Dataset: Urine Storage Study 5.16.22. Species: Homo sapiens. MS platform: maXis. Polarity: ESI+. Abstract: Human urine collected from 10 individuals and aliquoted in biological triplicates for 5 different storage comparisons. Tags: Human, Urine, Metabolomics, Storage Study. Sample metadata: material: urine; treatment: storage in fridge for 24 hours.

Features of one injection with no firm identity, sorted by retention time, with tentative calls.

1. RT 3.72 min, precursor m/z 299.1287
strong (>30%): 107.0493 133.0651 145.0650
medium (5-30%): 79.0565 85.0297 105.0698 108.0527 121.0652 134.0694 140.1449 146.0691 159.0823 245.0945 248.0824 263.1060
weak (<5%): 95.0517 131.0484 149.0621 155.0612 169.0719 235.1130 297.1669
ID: Likely Enterolactone, O=C1OCC(Cc2cccc(O)c2)C1Cc1cccc(O)c1 (C18H18O4, [M+H]+). Class: Furanoid lignans. Confidence 0.86.
Assigned peaks: 105.0698 C8H9+ (C10H10O4 lost); 107.0493 C7H7O+ (C11H12O3 lost); 121.0652 C8H9O+ (C10H10O3 lost); 133.0651 C9H9O+ (C9H10O3 lost); 145.0650 C10H9O+ (C8H10O3 lost); 235.1130 C17H15O+ (CH2O2 + H2O lost)
Structure candidates for C18H18O4 [M+H]+, most likely first: Enterolactone, O=C1OCC(Cc2cccc(O)c2)C1Cc1cccc(O)c1, p=86%; something else, p=14%

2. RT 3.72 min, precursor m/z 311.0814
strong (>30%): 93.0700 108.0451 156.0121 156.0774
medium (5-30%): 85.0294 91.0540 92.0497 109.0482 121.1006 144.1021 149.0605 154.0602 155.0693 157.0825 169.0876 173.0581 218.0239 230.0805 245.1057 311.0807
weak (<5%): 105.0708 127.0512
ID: [M+H]+ of C12H14N4O4S; probably Sulfadimethoxine, COc1cc(NS(=O)(=O)c2ccc(N)cc2)nc(OC)n1 or a near isomer. Class: Benzene and substituted derivatives. Confidence 0.89.
Assigned peaks: 85.0294 C4H5O2+; 91.0540 C7H7+; 92.0497 C6H6N+; 93.0700 C7H9+; 105.0708 C8H9+; 108.0451 C6H6NO+; 121.1006 C9H13+ (C3H2N4O4S lost); 127.0512 C5H7N2O2+ (C7H8N2O2S lost); 149.0605 C9H9O2+ (C3H6N4O2S lost); 155.0693 C6H9N3O2+•; 156.0121 C6H6NO2S+ (C6H9N3O2 lost); 156.0774 C6H10N3O2+ (C6H5NO2S lost); 218.0239 C6H8N3O4S+ (C6H7N lost); 311.0807 C12H15N4O4S+ (precursor)
Structure candidates for C12H14N4O4S [M+H]+, most likely first: Sulfadimethoxine, COc1cc(NS(=O)(=O)c2ccc(N)cc2)nc(OC)n1, p=49%; sulphamoprine, COc1cc(OC)nc(NS(=O)(=O)c2ccc(N)cc2)n1, p=18%; Sulfadoxine, COc1ncnc(NS(=O)(=O)c2ccc(N)cc2)c1OC, p=14%; something else, p=19%

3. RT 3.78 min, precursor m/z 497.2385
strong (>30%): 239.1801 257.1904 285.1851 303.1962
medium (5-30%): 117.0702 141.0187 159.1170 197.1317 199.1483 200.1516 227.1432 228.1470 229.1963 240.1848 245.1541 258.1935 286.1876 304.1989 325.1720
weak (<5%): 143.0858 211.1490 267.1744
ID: Ion C25H37O10+, likely [M+H]+ of C25H36O10; structure open. Confidence 0.88.
Assigned peaks: 117.0702 C9H9+; 141.0187 C6H5O4+; 143.0858 C11H11+; 159.1170 C12H15+; 199.1483 C15H19+; 211.1490 C16H19+; 227.1432 C16H19O+; 229.1963 C17H25+; 239.1801 C18H23+; 245.1541 C16H21O2+; 257.1904 C18H25O+; 267.1744 C19H23O+; 285.1851 C19H25O2+; 303.1962 C19H27O3+ (C6H10O7 lost)

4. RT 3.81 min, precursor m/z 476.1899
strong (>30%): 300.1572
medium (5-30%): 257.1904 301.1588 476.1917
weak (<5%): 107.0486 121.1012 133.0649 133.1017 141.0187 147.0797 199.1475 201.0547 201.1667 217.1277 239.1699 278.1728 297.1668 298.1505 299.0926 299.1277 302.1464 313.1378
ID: Tentative composition C22H31NNaO9+. Confidence 0.59.
Assigned peaks: 257.1904 C18H25O+; 300.1572 C16H23NNaO3+ (C6H8O6 lost); 476.1917 C22H31NNaO9+ (precursor)

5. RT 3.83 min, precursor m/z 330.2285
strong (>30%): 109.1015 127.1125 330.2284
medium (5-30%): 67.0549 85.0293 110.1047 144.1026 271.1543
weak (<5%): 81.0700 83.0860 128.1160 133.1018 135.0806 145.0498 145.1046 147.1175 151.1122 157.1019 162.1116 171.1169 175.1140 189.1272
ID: Ion C17H32NO5+, likely [M+H]+ of C17H31NO5; structure open. Confidence 0.87.
Assigned peaks: 67.0549 C5H7+; 85.0293 C4H5O2+; 109.1015 C8H13+; 127.1125 C8H15O+; 144.1026 C7H14NO2+ (C10H18O3 lost); 271.1543 C14H23O5+ (C3H9N lost); 330.2284 C17H32NO5+ (precursor)

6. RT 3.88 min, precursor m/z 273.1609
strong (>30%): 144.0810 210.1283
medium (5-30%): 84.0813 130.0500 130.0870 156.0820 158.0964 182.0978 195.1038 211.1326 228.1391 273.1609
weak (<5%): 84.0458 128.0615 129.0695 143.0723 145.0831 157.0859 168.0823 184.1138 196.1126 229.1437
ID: Neutral losses: CH3NO to 228.1391. By mass alone: 158.0964 C11H12N+, 144.0810 C10H10N+, 84.0813 C5H10N+. Formula candidates: C16H21N2O2+, score 0.30.

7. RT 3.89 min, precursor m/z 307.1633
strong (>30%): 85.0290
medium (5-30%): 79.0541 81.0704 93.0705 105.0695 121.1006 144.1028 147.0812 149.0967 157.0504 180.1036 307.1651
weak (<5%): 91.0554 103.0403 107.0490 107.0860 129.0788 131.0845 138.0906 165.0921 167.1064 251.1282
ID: Tentative composition C14H24N2NaO4+. This ion alone may not settle the call. Confidence 0.72.
Assigned peaks: 79.0541 C6H7+; 81.0704 C6H9+; 85.0290 C4H5O2+; 93.0705 C7H9+; 105.0695 C8H9+; 121.1006 C9H13+ (C5H11N2NaO4 lost); 144.1028 C7H14NO2+ (C7H10NNaO2 lost); 147.0812 C10H11O+ (C4H13N2NaO3 lost); 149.0967 C10H13O+ (C4H11N2NaO3 lost); 157.0504 C7H9O4+ (C7H15N2Na lost); 251.1282 C14H19O4+ (H5N2Na lost); 307.1651 C14H24N2NaO4+ (precursor)

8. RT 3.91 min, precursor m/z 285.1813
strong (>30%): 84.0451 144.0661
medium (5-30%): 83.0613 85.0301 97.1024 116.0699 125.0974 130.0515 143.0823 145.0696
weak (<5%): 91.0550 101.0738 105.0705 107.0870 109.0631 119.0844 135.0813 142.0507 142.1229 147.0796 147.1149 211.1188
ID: Ion C14H25N2O4+, likely [M+H]+ of C14H24N2O4; structure open. Class: Carboxylic acids and derivatives. Confidence 0.79.
Assigned peaks: 83.0613 C4H7N2+; 84.0451 C4H6NO+; 97.1024 C7H13+ (C7H12N2O4 lost); 105.0705 C8H9+ (C6H16N2O4 lost); 125.0974 C8H13O+ (C6H12N2O3 lost); 142.1229 C8H16NO+ (C6H9NO3 lost); 143.0823 C6H11N2O2+ (C8H14O2 lost); 144.0661 C6H10NO3+ (C8H15NO lost)
Structure candidates, most likely first: CCCCCC=CC(=O)NC(CCC(N)=O)C(=O)OC as [M+H]+ (in silico), p=15%; CCCCCC(O)CC(=O)NC(CCC(N)=O)C(=O)OC as [M+H-H2O]+ (in silico), p=5%; something else, p=80%

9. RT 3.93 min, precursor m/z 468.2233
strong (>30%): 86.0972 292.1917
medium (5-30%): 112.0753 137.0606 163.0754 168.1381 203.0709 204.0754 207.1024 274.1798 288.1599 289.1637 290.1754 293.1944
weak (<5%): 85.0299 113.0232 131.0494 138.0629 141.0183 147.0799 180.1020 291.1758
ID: Ion C23H34NO9+, likely [M+H]+ of C23H33NO9; structure open. Confidence 0.89.
Assigned peaks: 86.0972 C5H12N+; 112.0753 C6H10NO+; 131.0494 C9H7O+; 137.0606 C8H9O2+; 141.0183 C6H5O4+; 163.0754 C10H11O2+; 168.1381 C10H18NO+; 203.0709 C12H11O3+; 207.1024 C12H15O3+; 274.1798 C17H24NO2+ (C6H10O7 lost); 288.1599 C17H22NO3+ (C6H12O6 lost); 290.1754 C17H24NO3+ (C6H10O6 lost); 292.1917 C17H26NO3+ (C6H8O6 lost)
Structure candidates for C23H33NO9 [M+H]+, most likely first: COc1cc(CCCCC(=O)N2CCCCC2)ccc1OC1OC(C(=O)O)C(O)C(O)C1O (in silico), p=20%; something else, p=80%

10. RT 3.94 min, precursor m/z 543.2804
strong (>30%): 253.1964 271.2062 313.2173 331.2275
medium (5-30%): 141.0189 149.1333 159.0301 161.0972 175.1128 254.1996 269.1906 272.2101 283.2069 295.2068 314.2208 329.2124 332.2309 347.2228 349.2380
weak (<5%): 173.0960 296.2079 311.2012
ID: Tentatively Cortolone-3-glucuronide, CC12CC(OC3OC(C(=O)O)C(O)C(O)C3O)CCC1CCC1C2C(=O)CC2(C)C1CCC2(O)C(O)CO or a related isomer (C27H42O11, [M+H]+). Class: Steroids and steroid derivatives. Confidence 0.51.
Assigned peaks: 141.0189 C6H5O4+; 149.1333 C11H17+; 159.0301 C6H7O5+; 161.0972 C11H13O+; 173.0960 C12H13O+; 175.1128 C12H15O+; 253.1964 C19H25+; 269.1906 C19H25O+; 271.2062 C19H27O+; 283.2069 C20H27O+; 295.2068 C21H27O+; 313.2173 C21H29O2+; 329.2124 C21H29O3+; 331.2275 C21H31O3+; 347.2228 C21H31O4+ (C6H12O7 lost); 349.2380 C21H33O4+ (C6H10O7 lost)
Structure candidates for C27H42O11 [M+H]+, most likely first: CC12CCC(OC3OC(C(=O)O)C(O)C(O)C3O)CC1CCC1C2C(=O)CC2(C)C1CCC2(O)C(O)CO, p=23%; Cortolone-3-glucuronide, CC12CC(OC3OC(C(=O)O)C(O)C(O)C3O)CCC1CCC1C2C(=O)CC2(C)C1CCC2(O)C(O)CO, p=13%; CC12CCC(O)CC1CCC1C2C(O)CC2(C)C1CCC2(O)C(=O)COC1OC(C(=O)O)C(O)C(O)C1O, p=5%; something else, p=59%

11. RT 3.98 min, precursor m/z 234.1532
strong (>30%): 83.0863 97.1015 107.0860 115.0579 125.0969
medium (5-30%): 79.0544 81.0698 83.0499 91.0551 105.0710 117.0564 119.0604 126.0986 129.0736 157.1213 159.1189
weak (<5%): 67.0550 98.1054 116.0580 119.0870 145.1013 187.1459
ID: Formula candidates: C11H24NO2S+, score 0.60. The first would be C11H23NO2S as [M+H]+. If C11H24NO2S+: main product ions: 129.0736 C7H13S+, 125.0969 C8H13O+, 115.0579 C6H11S+, 107.0860 C8H11+, 105.0710 C8H9+, 97.1015 C7H13+, 91.0551 C7H7+, 83.0863 C6H11+, 83.0499 C5H7O+, 81.0698 C6H9+, 79.0544 C6H7+, 67.0550 C5H7+.

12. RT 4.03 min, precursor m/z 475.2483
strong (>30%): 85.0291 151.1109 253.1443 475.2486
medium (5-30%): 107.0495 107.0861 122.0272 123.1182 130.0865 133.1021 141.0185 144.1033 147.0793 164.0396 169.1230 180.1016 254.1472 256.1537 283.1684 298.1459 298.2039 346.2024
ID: Ion C22H39N2O7S+, likely [M+H]+ of C22H38N2O7S; structure open. Confidence 0.77.
Assigned peaks: 85.0291 C4H5O2+; 107.0495 C7H7O+; 107.0861 C8H11+; 122.0272 C3H8NO2S+; 130.0865 C6H12NO2+; 133.1021 C10H13+; 141.0185 C6H5O4+; 169.1230 C10H17O2+; 180.1016 C10H14NO2+; 253.1443 C14H21O4+; 283.1684 C11H27N2O4S+ (C11H12O3 lost); 346.2024 C20H28NO4+ (C2H11NO3S lost); 475.2486 C22H39N2O7S+ (precursor)
Structure candidates for C22H38N2O7S [M+H]+, most likely first: CCCCCC=CC(CC(=O)OC(CC(=O)[O-])C[N+](C)(C)C)SCC(NC(C)=O)C(=O)O (in silico), p=17%; something else, p=83%

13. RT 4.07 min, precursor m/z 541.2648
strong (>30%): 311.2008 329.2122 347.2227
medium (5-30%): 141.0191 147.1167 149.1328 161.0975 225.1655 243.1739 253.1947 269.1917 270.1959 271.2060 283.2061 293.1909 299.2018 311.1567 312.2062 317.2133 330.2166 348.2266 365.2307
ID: Tentatively CC12CCC(OC3OC(C(=O)O)C(O)C(O)C3O)CC1CCC1C2C(=O)CC2(C)C1CCC2(O)C(=O)CO or a related isomer (C27H40O11, [M+H]+). Class: Steroids and steroid derivatives. Confidence 0.51.
Assigned peaks: 141.0191 C6H5O4+; 147.1167 C11H15+; 149.1328 C11H17+; 161.0975 C11H13O+; 269.1917 C19H25O+; 271.2060 C19H27O+; 283.2061 C20H27O+; 293.1909 C21H25O+; 299.2018 C20H27O2+; 311.2008 C21H27O2+; 317.2133 C20H29O3+; 329.2122 C21H29O3+; 347.2227 C21H31O4+ (C6H10O7 lost)
Structure candidates for C27H40O11 [M+H]+, most likely first: CC12CCC(OC3OC(C(=O)O)C(O)C(O)C3O)CC1CCC1C2C(=O)CC2(C)C1CCC2(O)C(=O)CO, p=33%; CC12CCC(O)CC1CCC1C2C(=O)CC2(C)C1CCC2(O)C(=O)COC1OC(C(=O)O)C(O)C(O)C1O, p=23%; something else, p=44%

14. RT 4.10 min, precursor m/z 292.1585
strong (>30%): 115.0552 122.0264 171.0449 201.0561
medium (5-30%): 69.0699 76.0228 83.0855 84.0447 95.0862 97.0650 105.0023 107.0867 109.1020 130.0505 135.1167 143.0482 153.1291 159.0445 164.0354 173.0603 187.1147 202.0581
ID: By mass alone: 135.1167 C10H15+, 130.0505 C5H8NO3+, 115.0552 C9H7+, 109.1020 C8H13+, 97.0650 C6H9O+, 95.0862 C7H11+, 84.0447 C4H6NO+, 83.0855 C6H11+, 69.0699 C5H9+.

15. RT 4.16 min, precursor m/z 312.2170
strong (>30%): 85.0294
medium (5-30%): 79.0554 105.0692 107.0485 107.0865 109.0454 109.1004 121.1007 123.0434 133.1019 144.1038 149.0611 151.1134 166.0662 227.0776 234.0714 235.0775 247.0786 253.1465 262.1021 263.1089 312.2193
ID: Composition C17H30NO4+; not identified further.

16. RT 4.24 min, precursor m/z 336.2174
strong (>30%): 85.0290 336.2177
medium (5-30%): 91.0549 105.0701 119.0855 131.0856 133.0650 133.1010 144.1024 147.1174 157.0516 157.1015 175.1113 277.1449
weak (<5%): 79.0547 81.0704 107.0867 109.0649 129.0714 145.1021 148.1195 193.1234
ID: Tentatively the lipid CAR 12:4 (C19H29NO4, [M+H]+). Confidence 0.63.
Assigned peaks: 85.0290 C4H5O2+; 91.0549 C7H7+; 105.0701 C8H9+; 119.0855 C9H11+; 131.0856 C10H11+; 133.0650 C9H9O+; 133.1010 C10H13+; 144.1024 C7H14NO2+ (C12H16O2 lost); 147.1174 C11H15+ (C8H15NO4 lost); 157.1015 C12H13+ (C7H17NO4 lost); 175.1113 C12H15O+ (C7H15NO3 lost); 277.1449 C16H21O4+ (C3H9N lost); 336.2177 C19H30NO4+ (precursor)

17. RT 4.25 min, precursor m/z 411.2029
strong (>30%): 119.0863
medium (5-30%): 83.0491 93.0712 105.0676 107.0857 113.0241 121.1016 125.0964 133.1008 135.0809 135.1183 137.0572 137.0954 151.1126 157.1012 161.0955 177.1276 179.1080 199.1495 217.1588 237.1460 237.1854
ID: Tentative composition C21H31O8+. This ion alone may not settle the call. Confidence 0.53.
Assigned peaks: 83.0491 C5H7O+; 107.0857 C8H11+; 113.0241 C5H5O3+; 119.0863 C9H11+; 121.1016 C9H13+; 125.0964 C8H13O+; 133.1008 C10H13+; 135.0809 C9H11O+; 151.1126 C10H15O+; 157.1012 C12H13+; 177.1276 C12H17O+; 179.1080 C11H15O2+; 199.1495 C15H19+; 217.1588 C15H21O+ (C6H10O7 lost); 237.1854 C15H25O2+ (C6H6O6 lost)

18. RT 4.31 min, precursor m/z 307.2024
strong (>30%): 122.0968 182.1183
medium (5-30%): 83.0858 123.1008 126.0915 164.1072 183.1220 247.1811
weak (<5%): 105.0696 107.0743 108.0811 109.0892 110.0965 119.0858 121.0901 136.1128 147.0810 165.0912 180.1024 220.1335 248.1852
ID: Tentative composition C17H27N2O3+. Confidence 0.51.
Assigned peaks: 83.0858 C6H11+; 122.0968 C8H12N+ (C9H15NO3 lost); 126.0915 C7H12NO+ (C10H15NO2 lost); 164.1072 C10H14NO+ (C7H13NO2 lost); 182.1183 C10H16NO2+ (C7H11NO lost); 247.1811 C15H23N2O+ (C2H4O2 lost)

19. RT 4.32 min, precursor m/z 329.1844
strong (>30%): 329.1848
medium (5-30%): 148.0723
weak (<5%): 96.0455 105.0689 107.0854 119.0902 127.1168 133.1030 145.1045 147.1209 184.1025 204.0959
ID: Tentative composition C17H26N2NaO3+. This scan alone may not settle the call.

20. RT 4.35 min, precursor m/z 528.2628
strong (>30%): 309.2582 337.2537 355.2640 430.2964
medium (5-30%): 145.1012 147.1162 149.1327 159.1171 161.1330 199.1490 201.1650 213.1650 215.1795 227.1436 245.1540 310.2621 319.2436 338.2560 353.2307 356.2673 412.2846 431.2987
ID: Ion C26H42NO8S+, likely [M+H]+ of C26H41NO8S; structure open. Class: Steroids and steroid derivatives. Confidence 0.81.
Assigned peaks: 145.1012 C11H13+; 149.1327 C11H17+; 159.1171 C12H15+; 161.1330 C12H17+; 199.1490 C15H19+; 201.1650 C15H21+; 213.1650 C16H21+; 215.1795 C16H23+; 227.1436 C16H19O+; 245.1540 C16H21O2+; 309.2582 C23H33+; 319.2436 C24H31+; 337.2537 C24H33O+ (C2H9NO7S lost); 353.2307 C24H33S+ (C2H9NO8 lost); 355.2640 C24H35O2+ (C2H7NO6S lost); 412.2846 C23H40O6+•; 430.2964 C26H40NO4+ (H2O4S lost)
Structure candidates for C26H41NO8S [M+H]+, most likely first: CC(CCC(=O)NCC(=O)O)C1CCC2C3CCC4CC(OS(=O)(=O)O)CCC4(C)C3CC(=O)C12C (in silico), p=12%; something else, p=88%

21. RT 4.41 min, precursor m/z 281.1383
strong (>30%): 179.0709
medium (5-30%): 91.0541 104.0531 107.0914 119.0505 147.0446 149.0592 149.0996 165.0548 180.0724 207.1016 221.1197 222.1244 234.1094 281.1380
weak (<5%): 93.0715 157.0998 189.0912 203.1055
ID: By mass alone: 91.0541 C7H7+. Formula candidates: C15H21O5+, score 0.29.

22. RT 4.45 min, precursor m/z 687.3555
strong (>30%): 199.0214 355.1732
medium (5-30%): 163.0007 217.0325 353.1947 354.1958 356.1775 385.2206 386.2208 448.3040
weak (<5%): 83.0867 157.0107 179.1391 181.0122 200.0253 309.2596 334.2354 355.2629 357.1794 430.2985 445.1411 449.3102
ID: Tentative composition C32H56NaO14+. Class: Organooxygen compounds. Confidence 0.86.
Assigned peaks: 163.0007 C6H4NaO4+; 199.0214 C6H8NaO6+; 217.0325 C6H10NaO7+; 353.1947 C17H30NaO6+; 355.1732 C16H28NaO7+; 385.2206 C18H34NaO7+
